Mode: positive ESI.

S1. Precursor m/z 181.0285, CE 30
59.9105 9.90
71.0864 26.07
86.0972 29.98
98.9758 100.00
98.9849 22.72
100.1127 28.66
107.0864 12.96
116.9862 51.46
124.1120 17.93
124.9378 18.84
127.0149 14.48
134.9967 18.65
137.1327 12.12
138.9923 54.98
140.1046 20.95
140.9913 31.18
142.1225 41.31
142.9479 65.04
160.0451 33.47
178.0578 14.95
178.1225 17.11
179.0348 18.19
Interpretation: Unknown. The spectrum may be mixed. Retention time: 14.3 min.

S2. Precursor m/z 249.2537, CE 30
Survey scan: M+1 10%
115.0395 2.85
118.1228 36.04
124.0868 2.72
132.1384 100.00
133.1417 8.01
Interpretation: By mass alone: 132.1384 C7H18NO+, 118.1228 C6H16NO+. Retention time: 14.3 min.

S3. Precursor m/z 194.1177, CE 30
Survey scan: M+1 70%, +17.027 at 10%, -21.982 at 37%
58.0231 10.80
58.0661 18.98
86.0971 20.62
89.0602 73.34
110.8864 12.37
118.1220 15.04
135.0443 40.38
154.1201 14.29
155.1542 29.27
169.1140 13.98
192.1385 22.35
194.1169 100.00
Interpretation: Precursor loses C3H9N to 135.0443. By mass alone: 89.0602 C4H9O2+, 86.0971 C5H12N+. Possible markers: 89.0602 (polyethylene glycol unit), 86.0971 (leucine or isoleucine immonium). Retention time: 14.3 min.

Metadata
Organism: Homo sapiens
Mass spectrometer: Thermo Q Exactive Orbitrap
Genotype: IFITM3 overexpression
Strain: THP1
Material: cultured cells
Sample: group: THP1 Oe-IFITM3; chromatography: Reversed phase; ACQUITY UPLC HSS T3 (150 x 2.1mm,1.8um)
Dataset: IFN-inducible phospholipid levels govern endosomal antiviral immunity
